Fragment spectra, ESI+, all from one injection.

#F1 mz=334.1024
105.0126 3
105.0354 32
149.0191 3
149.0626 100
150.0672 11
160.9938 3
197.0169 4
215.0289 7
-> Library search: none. Tentative formulas, best first: C16H17FN3O2S+ (100% of fragment height). If right, neutral C16H16FN3O2S, [M+H]+. Elutes at 7.1 min.

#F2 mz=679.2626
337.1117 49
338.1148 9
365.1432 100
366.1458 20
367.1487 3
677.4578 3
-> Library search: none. Tentative formulas, best first: C33H43O15+ (92% of fragment height). Elutes at 7.1 min.

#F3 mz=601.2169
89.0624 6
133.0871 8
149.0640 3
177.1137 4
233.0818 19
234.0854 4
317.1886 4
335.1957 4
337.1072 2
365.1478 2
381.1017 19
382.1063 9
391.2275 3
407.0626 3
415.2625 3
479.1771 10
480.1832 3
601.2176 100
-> Tentative composition C25H38NaO15+. This spectrum alone may not be enough to confirm it. (p = 0.60). Elutes at 7.2 min.
Fragment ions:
133.0871 C6H13O3+
177.1137 C8H17O4+
233.0818 C13H13O4+
335.1957 C21H28NaO2+
337.1072 C11H22NaO10+
365.1478 C15H25O10+
601.2176 C25H38NaO15+ (precursor)

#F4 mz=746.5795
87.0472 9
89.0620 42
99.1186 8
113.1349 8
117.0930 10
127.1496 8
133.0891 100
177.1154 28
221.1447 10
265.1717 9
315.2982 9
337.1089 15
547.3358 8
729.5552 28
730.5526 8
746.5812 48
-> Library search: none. No confident formula. Neutral losses: NH3 to 729.5552. Low-mass fragments fit 127.1496 C9H19+, 117.0930 C6H13O2+, 99.1186 C7H15+. Elutes at 7.4 min.

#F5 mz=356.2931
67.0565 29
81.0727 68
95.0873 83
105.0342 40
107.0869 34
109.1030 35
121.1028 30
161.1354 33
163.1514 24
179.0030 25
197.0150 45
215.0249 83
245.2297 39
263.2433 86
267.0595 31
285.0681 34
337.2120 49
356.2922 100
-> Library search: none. No confident formula. Low-mass fragments fit 121.1028 C9H13+, 109.1030 C8H13+, 107.0869 C8H11+, 95.0873 C7H11+. Elutes at 7.7 min.

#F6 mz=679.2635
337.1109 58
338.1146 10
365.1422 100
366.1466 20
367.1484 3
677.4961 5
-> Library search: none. Tentative formulas, best first: C33H43O15+ (89% of fragment height). Elutes at 7.7 min.

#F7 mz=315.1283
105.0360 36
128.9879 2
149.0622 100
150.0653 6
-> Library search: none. Tentative formulas, best first: C16H19N4OS+ (92% of fragment height). Elutes at 7.7 min.

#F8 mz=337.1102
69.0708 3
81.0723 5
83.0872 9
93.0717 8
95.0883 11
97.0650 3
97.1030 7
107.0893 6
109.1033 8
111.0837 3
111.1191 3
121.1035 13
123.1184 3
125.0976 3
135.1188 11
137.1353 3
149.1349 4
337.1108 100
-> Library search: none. No confident formula. Low-mass fragments fit 135.1188 C10H15+, 123.1184 C9H15+, 109.1033 C8H13+, 97.1030 C7H13+, 93.0717 C7H9+, 83.0872 C6H11+, 69.0708 C5H9+. Elutes at 8.0 min.

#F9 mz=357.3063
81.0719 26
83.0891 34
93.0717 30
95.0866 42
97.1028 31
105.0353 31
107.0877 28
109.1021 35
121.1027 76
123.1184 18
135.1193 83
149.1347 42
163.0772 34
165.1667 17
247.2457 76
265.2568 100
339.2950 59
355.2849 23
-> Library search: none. No confident formula. Neutral losses: H2O to 339.2950. Low-mass fragments fit 123.1184 C9H15+, 121.1027 C9H13+, 109.1021 C8H13+, 97.1028 C7H13+, 95.0866 C7H11+, 93.0717 C7H9+, 81.0719 C6H9+. Elutes at 8.0 min.

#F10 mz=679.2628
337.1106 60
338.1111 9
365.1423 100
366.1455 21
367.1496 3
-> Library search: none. Tentative formulas, best first: C33H43O15+ (100% of fragment height). Elutes at 8.2 min.

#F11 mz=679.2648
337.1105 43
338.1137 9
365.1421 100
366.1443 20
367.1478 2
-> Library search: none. Tentative formulas, best first: C33H43O15+ (100% of fragment height). Elutes at 8.7 min.

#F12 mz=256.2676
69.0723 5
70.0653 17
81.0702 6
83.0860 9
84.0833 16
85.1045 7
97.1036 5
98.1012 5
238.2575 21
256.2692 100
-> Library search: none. No confident formula. Neutral losses: H2O to 238.2575. Elutes at 8.8 min.

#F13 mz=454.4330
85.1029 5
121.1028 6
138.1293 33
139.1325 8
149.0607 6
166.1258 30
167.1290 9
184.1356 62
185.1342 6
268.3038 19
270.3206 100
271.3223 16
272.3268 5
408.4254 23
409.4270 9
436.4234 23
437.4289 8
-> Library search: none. No confident formula. Neutral losses: H2O to 436.4234, CH2O2 to 408.4254. Low-mass fragments fit 138.1293 C9H16N+, 121.1028 C9H13+. Elutes at 9.2 min.

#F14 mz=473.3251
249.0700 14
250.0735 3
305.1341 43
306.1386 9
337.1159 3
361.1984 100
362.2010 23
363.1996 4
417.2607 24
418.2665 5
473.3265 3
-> Likely formula C29H45O3P ([M+H]+, ion C29H46O3P+). Elutes at 9.3 min.

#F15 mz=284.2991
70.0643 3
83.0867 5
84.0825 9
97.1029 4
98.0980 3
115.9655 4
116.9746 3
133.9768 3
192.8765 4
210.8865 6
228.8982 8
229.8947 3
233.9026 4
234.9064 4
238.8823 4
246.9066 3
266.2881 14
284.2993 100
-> Reads as inorganic or metal-containing ion. This scan alone may not settle the call. (p = 0.78). Elutes at 9.3 min.

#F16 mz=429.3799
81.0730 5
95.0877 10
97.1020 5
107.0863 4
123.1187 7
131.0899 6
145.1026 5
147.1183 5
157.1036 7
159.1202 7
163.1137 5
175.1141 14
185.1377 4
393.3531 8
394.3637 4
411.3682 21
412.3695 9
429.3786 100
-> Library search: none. No confident formula. Neutral losses: H2O to 411.3682. Low-mass fragments fit 123.1187 C9H15+, 107.0863 C8H11+, 97.1020 C7H13+. Elutes at 9.4 min.

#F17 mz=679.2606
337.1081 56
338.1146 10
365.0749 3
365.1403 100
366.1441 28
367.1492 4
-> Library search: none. Tentative formulas, best first: C33H43O15+ (100% of fragment height). Elutes at 9.8 min.

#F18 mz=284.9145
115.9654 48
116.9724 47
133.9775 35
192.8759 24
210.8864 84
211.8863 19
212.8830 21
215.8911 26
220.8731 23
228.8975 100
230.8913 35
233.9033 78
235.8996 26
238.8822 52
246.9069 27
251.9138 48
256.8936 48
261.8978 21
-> Reads as inorganic or metal-containing ion. (p = 0.80). Elutes at 10.2 min.

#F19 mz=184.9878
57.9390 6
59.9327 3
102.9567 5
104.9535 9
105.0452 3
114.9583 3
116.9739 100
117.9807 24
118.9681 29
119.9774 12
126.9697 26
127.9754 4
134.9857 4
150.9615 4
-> Reads as inorganic or metal-containing ion. (p = 0.80). Elutes at 10.3 min.

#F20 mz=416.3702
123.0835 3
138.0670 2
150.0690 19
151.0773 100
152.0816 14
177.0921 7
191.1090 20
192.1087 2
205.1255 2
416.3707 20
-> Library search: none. Tentative formulas, best first: C24H50NO4+ (77% of fragment height). Elutes at 10.4 min.

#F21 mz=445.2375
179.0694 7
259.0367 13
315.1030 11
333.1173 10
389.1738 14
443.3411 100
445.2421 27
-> Tentative composition C20H39NaO7P+. This scan alone may not settle the call. Some main peaks are unassigned, so the spectrum may be mixed. Elutes at 10.6 min.

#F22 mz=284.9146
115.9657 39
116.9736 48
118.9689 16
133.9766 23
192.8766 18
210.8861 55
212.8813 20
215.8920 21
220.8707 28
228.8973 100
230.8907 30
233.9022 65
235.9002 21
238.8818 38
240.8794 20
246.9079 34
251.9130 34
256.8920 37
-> Reads as inorganic or metal-containing ion. (p = 0.80). Elutes at 10.7 min.

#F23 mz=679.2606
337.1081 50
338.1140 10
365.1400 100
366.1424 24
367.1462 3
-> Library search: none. Tentative formulas, best first: C33H43O15+ (95% of fragment height). Elutes at 10.8 min.

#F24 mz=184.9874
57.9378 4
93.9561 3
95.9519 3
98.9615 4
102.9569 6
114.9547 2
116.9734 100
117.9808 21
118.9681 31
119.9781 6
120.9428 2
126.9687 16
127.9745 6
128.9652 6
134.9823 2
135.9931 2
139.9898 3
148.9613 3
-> Reads as inorganic or metal-containing ion. (p = 0.80). Elutes at 11.0 min.

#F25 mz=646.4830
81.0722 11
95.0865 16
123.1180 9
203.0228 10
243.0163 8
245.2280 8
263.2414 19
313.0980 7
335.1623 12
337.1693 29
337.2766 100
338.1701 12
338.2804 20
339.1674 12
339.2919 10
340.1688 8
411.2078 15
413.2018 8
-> Tentatively the lipid PA O-32:3 (C35H65O7P, [M+NH4]+). This scan alone may not settle the call. (p = 0.69). Elutes at 11.1 min.
Fragment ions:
95.0865 C7H11+
123.1180 C9H15+
245.2280 C18H29+
337.2766 C21H37O3+
339.2919 C21H39O3+

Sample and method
Organism or sample type: Homo sapiens
Mass spectrometer: maXis
Preparation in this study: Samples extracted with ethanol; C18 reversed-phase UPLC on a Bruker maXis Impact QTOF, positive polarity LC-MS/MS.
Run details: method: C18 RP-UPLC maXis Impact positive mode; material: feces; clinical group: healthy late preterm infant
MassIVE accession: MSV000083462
